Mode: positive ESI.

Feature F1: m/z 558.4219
- major (over 10%): 115.0757 [C6H11O2+] 117.0913 [C6H13O2+] 175.1331 [C9H19O3+]
- minor (up to 10%): 202.1827 216.2330 [C13H30NO+] 233.1753 [C12H25O4+] 253.1711 390.1833 448.9872
Best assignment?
[M+NH4]+ of C27H56O10; best candidate, uncertain: PPG (9), CC(O)COC(C)COC(C)COC(C)COC(C)COC(C)COC(C)COC(C)COC(C)CO. Likely class: Organooxygen compounds. (p = 0.55). Eluted at 4.7 min.
Possible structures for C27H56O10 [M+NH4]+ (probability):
  0.55 PPG (9), CC(O)COC(C)COC(C)COC(C)COC(C)COC(C)COC(C)COC(C)COC(C)CO
  0.45 other

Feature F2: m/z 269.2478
- major (over 10%): 83.0862 [C6H11+] 95.0860 [C7H11+] 109.1015 [C8H13+] 123.1171 [C9H15+] 127.1119 [C8H15O+] 135.1172 [C10H15+] 137.1327 [C10H17+] 149.1328 163.1479 191.1797 [C14H23+ (C3H10O2 lost)]
Identity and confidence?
C17H33O2+; most likely C17H32O2 as [M+H]+. No structure assigned. (p = 0.83). Eluted at 6.6 min.

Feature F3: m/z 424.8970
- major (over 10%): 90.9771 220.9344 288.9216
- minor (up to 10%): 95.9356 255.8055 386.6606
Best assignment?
Likely inorganic or metal-containing ion. A better scan would help confirm this. (p = 0.74). Eluted at 0.6 min.

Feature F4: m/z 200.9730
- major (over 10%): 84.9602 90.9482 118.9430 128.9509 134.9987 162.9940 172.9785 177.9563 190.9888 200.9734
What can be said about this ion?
Reads as calcium adduct ion (CaC8H3NO3+). (p = 0.93). Eluted at 0.5 min.

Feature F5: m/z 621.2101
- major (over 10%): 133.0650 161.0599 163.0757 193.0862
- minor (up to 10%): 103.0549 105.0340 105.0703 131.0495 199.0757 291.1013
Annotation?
Fragments with one fitting formula: 105.0703 C8H9+. Candidate ion formulas, none certain: C37H33O9+, score 0.17. Eluted at 6.9 min.

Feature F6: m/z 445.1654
- major (over 10%): 137.0599 [C8H9O2+] 161.0599 [C10H9O2+] 199.0753 [C13H11O2+] 231.0806 [C17H11O+] 259.0753 [C18H11O2+] 260.0833 263.1073 [C18H15O2+] 276.0778 291.1019 [C19H15O3+] 323.1288 [C20H19O4+]
What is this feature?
C27H25O6+; most likely C27H24O6 as [M+H]+. No structure assigned. (p = 0.82). Eluted at 7.0 min.

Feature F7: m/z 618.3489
- major (over 10%): 101.0602 [C5H9O2+] 111.0445 [C6H7O2+] 129.0549 [C6H9O3+] 147.0653 [C6H11O4+] 183.1018 [C10H15O3+] 201.1123 [C10H17O4+] 255.1593 [C14H23O4+] 329.1595 [C16H25O7+] 401.2173 [C20H33O8+]
- minor (up to 10%): 601.3220 [C30H49O12+ (NH3 lost)]
What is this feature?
[M+NH4]+ of C30H48O12, probably (AA-BD)3 cyclic, O=C1CCCCC(=O)OCCCCOC(=O)CCCCC(=O)OCCCCOC(=O)CCCCC(=O)OCCCCO1. (p = 0.82). Eluted at 6.1 min.
Possible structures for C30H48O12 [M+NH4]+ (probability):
  0.82 (AA-BD)3 cyclic, O=C1CCCCC(=O)OCCCCOC(=O)CCCCC(=O)OCCCCOC(=O)CCCCC(=O)OCCCCO1
  0.18 other

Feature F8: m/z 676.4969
- major (over 10%): 100.1126 [C6H14N+] 117.1390 [C6H17N2+] 143.1180 [C7H15N2O+] 203.1756 [C10H23N2O2+] 311.2079 345.2865 [C17H37N4O3+] 371.2654 431.3230 [C21H43N4O5+]
- minor (up to 10%): 161.1286 [C7H17N2O2+] 285.2285 [C14H29N4O2+]
What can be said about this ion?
Tentative composition C32H66N7O8+. This ion alone may not settle the call. (p = 0.74). Eluted at 6.2 min.

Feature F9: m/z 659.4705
- major (over 10%): 100.1125 [C6H14N+] 117.1389 [C6H17N2+] 143.1180 [C7H15N2O+] 203.1756 [C10H23N2O2+] 311.2077 345.2861 [C17H37N4O3+] 371.2653 431.3229 [C21H43N4O5+]
- minor (up to 10%): 161.1285 [C7H17N2O2+] 285.2285 [C14H29N4O2+]
What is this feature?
C32H63N6O8+; most likely C32H62N6O8 as [M+H]+. No structure assigned. Likely class: Organic carbonic acids and derivatives. (p = 0.84). Eluted at 6.1 min.
Possible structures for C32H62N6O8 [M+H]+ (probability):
  0.21 CC(C)OC(=O)NCCCCCCNC(=O)N(CCCCCCNC(=O)OC(C)C)C(=O)NCCCCCCNC(=O)OC(C)C (in silico)
  0.79 other

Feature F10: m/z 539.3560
- major (over 10%): 130.0249 [C3H4N3O3+] 436.2927 [C22H38N5O4+] 453.3187 [C22H41N6O4+ (C4H6O2 lost)] 479.2979 [C23H39N6O5+ (C3H8O lost)] 539.3566 [C26H47N6O6+ precursor]
- minor (up to 10%): 83.0862 212.1040 [C9H14N3O3+] 229.1315 315.2949 337.1878
Which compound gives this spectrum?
Tentative composition C26H47N6O6+. (p = 0.50). Eluted at 5.2 min.

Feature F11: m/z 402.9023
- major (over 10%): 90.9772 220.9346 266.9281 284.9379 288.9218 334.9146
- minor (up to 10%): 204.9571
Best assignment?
Likely inorganic or metal-containing ion. (p = 0.80). Eluted at 0.6 min.

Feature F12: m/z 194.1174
- major (over 10%): 130.0169 135.0443 [C8H7O2+ (C3H9N lost)] 194.1172 [C11H16NO2+ precursor]
- minor (up to 10%): 107.0496 [C7H7O+ (C4H9NO lost)] 111.0921 135.0654 135.0918 136.0863 153.0765 177.0763
Annotation?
Tentative composition C11H16NO2+. (p = 0.86). Eluted at 14.1 min.
Possible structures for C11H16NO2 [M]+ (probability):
  0.26 (4-carboxyphenyl)methyl-trimethylazanium, C[N+](C)(C)Cc1ccc(C(=O)O)cc1
  0.74 other

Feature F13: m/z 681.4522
- major (over 10%): 225.1575 251.1368 281.2314 367.2682 453.3051 681.4525 [C32H62N6NaO8+ precursor]
- minor (up to 10%): 139.1208 [C6H16N2Na+] 165.1001 307.2109 393.2473
What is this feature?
Tentative composition C32H62N6NaO8+. (p = 0.58). Eluted at 6.1 min.

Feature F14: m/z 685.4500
- major (over 10%): 130.0250 212.1033 410.3129 [C20H44NO7+] 427.3400 [C25H47O5+] 436.2922 [C21H42NO8+] 453.3189 [C21H45N2O8+] 479.2980 [C22H43N2O9+] 513.3763 539.3554 599.4129 [C28H59N2O11+ (C4H6O2 lost)]
Which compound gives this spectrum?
Tentative composition C32H65N2O13+. This ion alone may not settle the call. (p = 0.65). Eluted at 6.6 min.

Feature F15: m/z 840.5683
- major (over 10%): 87.0447 [C4H7O2+] 89.0603 [C4H9O2+] 121.0648 [C8H9O+] 133.0861 [C6H13O3+] 147.0803 [C10H11O+] 177.1125 [C8H17O4+] 233.1902 [C16H25O+] 277.2174 [C18H29O2+]
- minor (up to 10%): 131.0706 [C6H11O3+] 149.0960 [C10H13O+]
Annotation?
C42H82NO15+; most likely C42H78O15 as [M+NH4]+. No structure assigned. (p = 0.73). Eluted at 6.0 min.
Possible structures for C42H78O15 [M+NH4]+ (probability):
  0.30 Triton X-100.14, CC(C)(C)CC(C)(C)c1ccc(OCCOCCOCCOCCOCCOCCOCCOCCOCCOCCOCCOCCOCCOCCO)cc1
  0.15 CCCCCCCCc1ccc(OCCOCCOCCOCCOCCOCCOCCOCCOCCOCCOCCOCCOCCOCCO)cc1
  0.55 other

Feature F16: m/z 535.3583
- major (over 10%): 307.2106 333.1902 449.3207 [C21H42N6NaO3+ (C4H6O2 lost)] 535.3582 [C25H48N6NaO5+ precursor]
- minor (up to 10%): 251.1375 355.6995 393.2476 [C18H34N4NaO4+] 400.1225 405.3360 475.2975
What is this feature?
C25H48N6NaO5+; most likely C25H48N6O5 as [M+Na]+. No structure assigned. (p = 0.75). Eluted at 4.8 min.
Possible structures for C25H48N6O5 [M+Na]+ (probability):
  0.14 CC(C)OC(=O)NCCCCCCNC(=O)NCCCCCCNC(=O)NCCCCCCN=C=O (in silico)
  0.86 other

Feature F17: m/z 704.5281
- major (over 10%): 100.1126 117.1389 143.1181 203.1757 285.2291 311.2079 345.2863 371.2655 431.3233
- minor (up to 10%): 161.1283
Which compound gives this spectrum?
Fragments with one fitting formula: 117.1389 C6H17N2+, 100.1126 C6H14N+. Eluted at 6.1 min.

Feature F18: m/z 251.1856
- major (over 10%): 117.0914 [C6H13O2+] 175.1335 [C9H19O3+ (C3H8O2 lost)] 251.1866 [C12H27O5+ precursor]
- minor (up to 10%): 126.9986 157.0742
Annotation?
Tentative composition C12H27O5+. (p = 0.88). Eluted at 3.4 min.
Possible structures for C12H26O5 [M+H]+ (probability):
  0.14 Tetrapropylene glycol, CC(O)COC(C)COC(C)COC(C)CO
  0.04 3,6,9,12,15-Pentaoxaheptadecane, CCOCCOCCOCCOCCOCC
  0.82 other

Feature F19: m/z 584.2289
- major (over 10%): 137.0599 [C8H9O2+] 161.0598 [C10H9O2+] 199.0757 [C13H11O2+] 231.0807 [C17H11O+] 259.0755 [C18H11O2+] 260.0831 263.1068 [C18H15O2+] 291.1018 [C19H15O3+] 323.1283 [C20H19O4+]
- minor (up to 10%): 276.0784
Annotation?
[M+NH4]+ of C34H30O8; best candidate, uncertain: Dehydrodiconiferyl alcohol dibenzoate, COc1cc(C2Oc3c(OC)cc(C=CCOC(=O)c4ccccc4)cc3C2COC(=O)c2ccccc2)ccc1O. (p = 0.65). Eluted at 7.0 min.
Possible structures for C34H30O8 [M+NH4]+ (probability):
  0.65 Dehydrodiconiferyl alcohol dibenzoate, COc1cc(C2Oc3c(OC)cc(C=CCOC(=O)c4ccccc4)cc3C2COC(=O)c2ccccc2)ccc1O
  0.35 other

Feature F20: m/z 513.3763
- major (over 10%): 143.1180 [C7H15N2O+] 203.1756 [C10H23N2O2+] 285.2285 [C14H29N4O2+] 311.2077
- minor (up to 10%): 100.1125 [C6H14N+] 117.1389 [C6H17N2+] 345.2864 371.2656 453.3179 [C22H41N6O4+ (C3H8O lost)] 513.3762 [C25H49N6O5+ precursor]
Identity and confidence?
Tentative composition C25H49N6O5+. This ion alone may not settle the call. (p = 0.73). Eluted at 4.8 min.

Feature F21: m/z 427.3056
- major (over 10%): 89.0603 93.0704 [C7H9+] 121.0651 [C8H9O+] 133.0862 147.0807 [C10H11O+] 165.0911 [C10H13O2+] 209.1178 [C12H17O3+] 233.1903 [C16H25O+ (*CCOc1ccc(C(C)(C)CC(C)(C)C)cc1)] 277.2176 [C18H29O2+ (*CCOCCOc1ccc(C(C)(C)CC(C)(C)C)cc1)] 315.1805 [C16H27O6+ (*c1ccc(OCCOCCOCCOCCOCCO)cc1)]
Best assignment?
[M+H]+ of C24H42O6, probably CC(C)(C)CC(C)(C)c1ccc(OCCOCCOCCOCCOCCO)cc1. Likely class: Benzene and substituted derivatives. (p = 0.71). Eluted at 6.3 min.
Possible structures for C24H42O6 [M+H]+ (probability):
  0.71 CC(C)(C)CC(C)(C)c1ccc(OCCOCCOCCOCCOCCO)cc1
  0.29 other

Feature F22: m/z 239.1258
- major (over 10%): 123.0421 [C5H8NaO2+] 123.0809 [C8H11O+] 125.0213 [C4H6NaO3+] 165.0888 [C8H14NaO2+ (C3H6O2 lost)] 239.1259 [C11H20NaO4+ precursor]
- minor (up to 10%): 82.8674 90.9773 139.0762 [C8H11O2+] 225.7902
Identity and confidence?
C11H20NaO4+; most likely C11H20O4 as [M+Na]+. No structure assigned. (p = 0.81). Eluted at 3.8 min.

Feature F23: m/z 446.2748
- major (over 10%): 107.0858 [C8H11+] 119.0859 [C9H11+] 135.0807 [C9H11O+]
- minor (up to 10%): 111.0444 129.0553 133.0654 201.1136 350.2656 415.2126 446.2747 [C22H40NO8+ precursor]
Annotation?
Tentative composition C22H40NO8+. A better scan would help confirm this. (p = 0.71). Eluted at 5.3 min.

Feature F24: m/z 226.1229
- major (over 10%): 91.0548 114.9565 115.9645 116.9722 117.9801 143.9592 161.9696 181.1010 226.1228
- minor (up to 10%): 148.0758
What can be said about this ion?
Ion formula C15H16NO+; adduct and structure open. Eluted at 5.0 min.

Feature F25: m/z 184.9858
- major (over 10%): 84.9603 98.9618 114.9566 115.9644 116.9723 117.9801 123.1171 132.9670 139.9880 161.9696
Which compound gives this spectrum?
Likely inorganic or metal-containing ion. (p = 0.80). Eluted at 4.5 min.

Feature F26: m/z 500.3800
- major (over 10%): 117.0914 [C6H13O2+] 175.1329 [C9H19O3+] 233.1756 [C12H25O4+]
- minor (up to 10%): 115.0755 [C6H11O2+] 150.8543 199.0183 251.1858 [C12H27O5+] 298.1305 419.2115 483.3506 [C24H51O9+ (NH3 lost)]
Best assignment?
[M+NH4]+ of C24H50O9; best candidate, uncertain: PPG (8), CC(O)COC(C)COC(C)COC(C)COC(C)COC(C)COC(C)COC(C)CO. Likely class: Organooxygen compounds. (p = 0.65). Eluted at 4.5 min.
Possible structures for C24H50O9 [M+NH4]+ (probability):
  0.65 PPG (8), CC(O)COC(C)COC(C)COC(C)COC(C)COC(C)COC(C)COC(C)CO
  0.05 OCCCOCCCOCCCOCCCOCCCOCCCOCCCOCCCO
  0.04 CC(O)COC(C)COC(C)COC(C)COCC(C)OCC(C)OCC(C)OCC(C)O
  0.26 other

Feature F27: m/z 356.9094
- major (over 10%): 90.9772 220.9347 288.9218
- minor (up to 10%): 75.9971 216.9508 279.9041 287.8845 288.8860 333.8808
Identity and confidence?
Likely inorganic or metal-containing ion. A better scan would help confirm this. (p = 0.67). Eluted at 0.6 min.

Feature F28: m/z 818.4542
- major (over 10%): 101.0602 [C5H9O2+] 111.0445 [C6H7O2+] 129.0549 [C6H9O3+] 147.0652 [C6H11O4+] 183.1017 [C10H15O3+] 201.1125 [C10H17O4+] 255.1583 [C14H23O4+] 329.1596 [C16H25O7+] 401.2165
- minor (up to 10%): 83.0498 [C5H7O+]
Identity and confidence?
[M+NH4]+ of C40H64O16; best candidate, uncertain: O=C1CCCCC(=O)OCCCCOC(=O)CCCCC(=O)OCCCCOC(=O)CCCCC(=O)OCCCCOC(=O)CCCCC(=O)OCCCCO1. (p = 0.61). Eluted at 7.0 min.
Possible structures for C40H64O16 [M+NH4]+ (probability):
  0.61 O=C1CCCCC(=O)OCCCCOC(=O)CCCCC(=O)OCCCCOC(=O)CCCCC(=O)OCCCCOC(=O)CCCCC(=O)OCCCCO1
  0.39 other

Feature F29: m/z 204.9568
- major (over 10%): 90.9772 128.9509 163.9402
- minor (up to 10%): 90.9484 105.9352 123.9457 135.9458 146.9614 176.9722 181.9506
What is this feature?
Likely inorganic or metal-containing ion. (p = 0.80). Eluted at 0.6 min.

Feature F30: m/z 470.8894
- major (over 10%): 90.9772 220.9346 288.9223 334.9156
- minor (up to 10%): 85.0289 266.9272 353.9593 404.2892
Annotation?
Likely inorganic or metal-containing ion. (p = 0.80). Eluted at 0.6 min.

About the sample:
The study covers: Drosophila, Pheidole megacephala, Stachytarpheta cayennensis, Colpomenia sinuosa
Mass spectrometer: Q Exactive
Preparation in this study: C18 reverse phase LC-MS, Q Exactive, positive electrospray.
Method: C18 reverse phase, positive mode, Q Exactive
Latitude and longitude as deposited: 21.64 N, 158.06 W
Extract: methanol-water (7:3)
Project: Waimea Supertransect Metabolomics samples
